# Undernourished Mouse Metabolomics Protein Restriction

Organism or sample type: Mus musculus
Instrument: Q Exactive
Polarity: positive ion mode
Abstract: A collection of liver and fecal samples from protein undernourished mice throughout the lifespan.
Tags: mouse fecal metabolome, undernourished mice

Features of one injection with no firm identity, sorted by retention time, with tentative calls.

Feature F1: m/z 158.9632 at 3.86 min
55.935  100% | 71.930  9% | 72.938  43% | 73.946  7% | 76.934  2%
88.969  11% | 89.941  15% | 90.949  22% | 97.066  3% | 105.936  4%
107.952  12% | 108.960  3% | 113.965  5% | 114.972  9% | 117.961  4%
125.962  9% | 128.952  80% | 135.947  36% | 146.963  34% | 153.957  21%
Reads as inorganic or metal-containing ion.

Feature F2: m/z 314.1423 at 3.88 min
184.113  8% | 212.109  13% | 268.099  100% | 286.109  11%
Tentatively Coumarin 314, CCOC(=O)c1cc2cc3c4c(c2oc1=O)CCCN4CCC3 (C18H19NO4, [M+H]+). This scan alone may not settle the call.
Structure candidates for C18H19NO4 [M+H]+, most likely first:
  Coumarin 314, CCOC(=O)c1cc2cc3c4c(c2oc1=O)CCCN4CCC3: 60%
  other: 40%
Peaks:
  m/z 286.109 C16H16NO4+ (loss of C2H4)
  m/z 268.099 C16H14NO3+ (loss of C2H6O)
  m/z 212.109 C14H14NO+ (loss of C4H6O3)
  m/z 184.113 C13H14N+ (loss of C5H6O4)

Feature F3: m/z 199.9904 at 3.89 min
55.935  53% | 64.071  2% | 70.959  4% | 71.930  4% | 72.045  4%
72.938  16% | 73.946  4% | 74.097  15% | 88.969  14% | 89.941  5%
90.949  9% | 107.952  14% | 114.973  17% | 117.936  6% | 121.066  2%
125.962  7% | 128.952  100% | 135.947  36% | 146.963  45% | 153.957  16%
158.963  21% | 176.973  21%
Reads as inorganic or metal-containing ion.

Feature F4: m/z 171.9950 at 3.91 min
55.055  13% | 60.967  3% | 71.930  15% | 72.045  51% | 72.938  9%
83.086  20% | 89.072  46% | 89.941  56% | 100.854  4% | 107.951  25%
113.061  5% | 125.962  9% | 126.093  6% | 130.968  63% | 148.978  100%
Reads as inorganic or metal-containing ion.

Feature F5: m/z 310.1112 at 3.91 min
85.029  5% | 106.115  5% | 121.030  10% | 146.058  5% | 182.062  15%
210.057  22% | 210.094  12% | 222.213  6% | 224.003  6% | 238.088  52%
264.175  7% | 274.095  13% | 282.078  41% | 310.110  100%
Tentative composition C15H20NO4S+.
Peaks:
  m/z 310.110 C15H20NO4S+ precursor
  m/z 282.078 C13H16NO4S+ (loss of C2H4)
  m/z 224.003 C9H6NO4S+ (loss of C6H14)
  m/z 210.094 C11H16NOS+ (loss of C4H4O3)
  m/z 85.029 C4H5O2+

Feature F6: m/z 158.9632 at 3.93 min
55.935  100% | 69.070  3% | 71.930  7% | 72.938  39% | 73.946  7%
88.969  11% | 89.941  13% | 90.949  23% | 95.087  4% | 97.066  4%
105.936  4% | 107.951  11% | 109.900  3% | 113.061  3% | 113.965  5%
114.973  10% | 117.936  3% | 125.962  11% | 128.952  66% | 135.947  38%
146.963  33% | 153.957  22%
Reads as inorganic or metal-containing ion.

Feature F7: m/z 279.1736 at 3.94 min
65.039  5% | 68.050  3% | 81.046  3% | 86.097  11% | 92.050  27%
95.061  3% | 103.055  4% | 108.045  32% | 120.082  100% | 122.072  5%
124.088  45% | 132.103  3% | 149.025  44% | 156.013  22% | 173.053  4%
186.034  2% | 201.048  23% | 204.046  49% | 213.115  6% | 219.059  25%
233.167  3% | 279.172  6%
Tentative composition C15H23N2O3+. This scan alone may not settle the call.
Structure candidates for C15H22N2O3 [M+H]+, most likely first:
  H-Leu-Phe-OH, CC(C)CC(N)C(=O)NC(Cc1ccccc1)C(=O)O: 33%
  H-Ile-Phe, CCC(C)C(N)C(=O)NC(Cc1ccccc1)C(=O)O: 4%
  other: 63%
Peaks:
  m/z 279.172 C15H23N2O3+ precursor
  m/z 149.025 C8H5O3+ (loss of C7H18N2)
  m/z 120.082 C8H10N+ (loss of C7H13NO3)
  m/z 108.045 C6H6NO+ (loss of C9H17NO2)
  m/z 92.050 C6H6N+ (loss of C9H17NO3)
  m/z 86.097 C5H12N+ (loss of C10H11NO3)
  m/z 65.039 C5H5+

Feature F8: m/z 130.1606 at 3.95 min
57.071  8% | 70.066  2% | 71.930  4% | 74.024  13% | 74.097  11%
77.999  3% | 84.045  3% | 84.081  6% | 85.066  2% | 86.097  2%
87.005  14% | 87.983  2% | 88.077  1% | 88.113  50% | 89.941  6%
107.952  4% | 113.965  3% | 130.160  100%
Tentative composition C8H20N+. This scan alone may not settle the call.
Peaks:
  m/z 130.160 C8H20N+ precursor
  m/z 88.113 C5H14N+ (loss of C3H6)
  m/z 86.097 C5H12N+ (loss of C3H8)
  m/z 74.097 C4H12N+ (loss of C4H8)
  m/z 57.071 C4H9+ (loss of C4H11N)
